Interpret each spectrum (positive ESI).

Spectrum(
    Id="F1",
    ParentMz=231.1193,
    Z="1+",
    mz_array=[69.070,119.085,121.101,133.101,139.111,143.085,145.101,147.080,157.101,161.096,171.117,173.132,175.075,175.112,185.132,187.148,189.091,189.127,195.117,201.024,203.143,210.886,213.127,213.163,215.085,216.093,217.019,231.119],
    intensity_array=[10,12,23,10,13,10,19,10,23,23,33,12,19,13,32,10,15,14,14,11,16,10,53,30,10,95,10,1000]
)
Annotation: Low-mass fragments fit 173.132 C13H17+, 171.117 C13H15+, 157.101 C12H13+, 145.101 C11H13+, 143.085 C11H11+, 133.101 C10H13+, 121.101 C9H13+, 119.085 C9H11+, 69.070 C5H9+. Formula: undetermined. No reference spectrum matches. Retention 1095 s.

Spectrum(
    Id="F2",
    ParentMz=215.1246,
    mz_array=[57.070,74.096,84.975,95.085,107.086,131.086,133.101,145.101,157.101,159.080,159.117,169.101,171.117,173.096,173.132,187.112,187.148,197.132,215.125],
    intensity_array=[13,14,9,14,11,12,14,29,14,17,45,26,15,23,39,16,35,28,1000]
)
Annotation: Low-mass fragments fit 57.070 C4H9+. Formula: undetermined. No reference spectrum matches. Retention 1095 s.

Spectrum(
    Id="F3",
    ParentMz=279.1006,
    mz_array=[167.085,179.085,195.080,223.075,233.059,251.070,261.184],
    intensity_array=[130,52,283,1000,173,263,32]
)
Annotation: C18H15O3+; most likely C18H14O3 as [M+H]+. No structure assigned. Estimated probability 0.83. Retention 1097 s.
Candidates, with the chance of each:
  2-ethoxy-3-phenylnaphthalene-1,4-dione, CCOC1=C(c2ccccc2)C(=O)c2ccccc2C1=O as [M+H]+: 0.49
  2-ethoxy-6-phenylnaphthalene-1,4-dione, CCOC1=CC(=O)c2cc(-c3ccccc3)ccc2C1=O as [M+H]+: 0.07
  ethyl 2-[3-(2-hydroxyphenyl)prop-2-enoyl]benzoate, CCOC(=O)c1ccccc1C(=O)C=Cc1ccccc1O as [M+H-H2O]+: 0.04
  CCOC1=C(c2ccccc2)C(=O)C(=O)c2ccccc21 as [M+H]+ (in silico): 0.03
  something else: 0.37
Annotated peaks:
  167.085 C13H11+
  179.085 C14H11+
  195.080 C14H11O+ (loss of C4H4O2)
  223.075 C15H11O2+ (loss of C3H4O)
  233.059 C16H9O2+ (loss of C2H6O)
  251.070 C16H11O3+ (loss of C2H4)

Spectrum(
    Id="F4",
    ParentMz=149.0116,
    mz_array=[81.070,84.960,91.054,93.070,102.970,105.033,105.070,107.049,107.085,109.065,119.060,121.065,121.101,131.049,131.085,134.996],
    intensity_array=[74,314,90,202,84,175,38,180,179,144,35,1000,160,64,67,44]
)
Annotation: Formula: undetermined. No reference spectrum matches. Retention 1097 s.

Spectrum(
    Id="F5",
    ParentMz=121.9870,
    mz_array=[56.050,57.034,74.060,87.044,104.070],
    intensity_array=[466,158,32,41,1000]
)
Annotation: Likely inorganic or metal-containing ion. This scan alone may not settle the call. Estimated probability 0.75. Retention 1097 s.

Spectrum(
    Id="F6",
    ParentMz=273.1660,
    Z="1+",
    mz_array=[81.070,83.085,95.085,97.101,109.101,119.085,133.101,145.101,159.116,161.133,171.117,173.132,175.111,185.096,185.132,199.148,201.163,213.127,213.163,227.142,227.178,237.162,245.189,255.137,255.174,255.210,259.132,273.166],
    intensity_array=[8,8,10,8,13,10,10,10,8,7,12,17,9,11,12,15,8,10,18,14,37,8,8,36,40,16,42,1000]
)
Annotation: Low-mass fragments fit 173.132 C13H17+, 171.117 C13H15+, 161.133 C12H17+, 159.116 C12H15+, 145.101 C11H13+, 133.101 C10H13+, 119.085 C9H11+, 109.101 C8H13+, 97.101 C7H13+, 95.085 C7H11+, 83.085 C6H11+, 81.070 C6H9+. Formula: undetermined. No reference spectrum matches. Retention 1100 s.

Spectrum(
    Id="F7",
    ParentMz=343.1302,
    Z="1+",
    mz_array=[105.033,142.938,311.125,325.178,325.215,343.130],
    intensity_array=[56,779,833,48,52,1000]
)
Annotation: Best ion formula, uncertain: C21H20NaO3+. This ion alone may not settle the call. Much of the strong signal is not assigned to this ion. Retention 1100 s.

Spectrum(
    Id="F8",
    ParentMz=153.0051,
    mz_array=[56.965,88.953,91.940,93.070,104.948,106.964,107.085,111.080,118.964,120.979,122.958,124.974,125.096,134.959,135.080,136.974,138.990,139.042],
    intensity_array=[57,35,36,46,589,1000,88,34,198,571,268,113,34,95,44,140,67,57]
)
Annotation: Likely inorganic or metal-containing ion. Estimated probability 0.80. Retention 1102 s.

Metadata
MS platform: Q Exactive HF
Extract: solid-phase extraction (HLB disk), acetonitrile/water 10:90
Method: LC-HRMS Q Exactive HF, positive mode
Setting: river, Luxembourg monitoring
Material: river surface water
Study: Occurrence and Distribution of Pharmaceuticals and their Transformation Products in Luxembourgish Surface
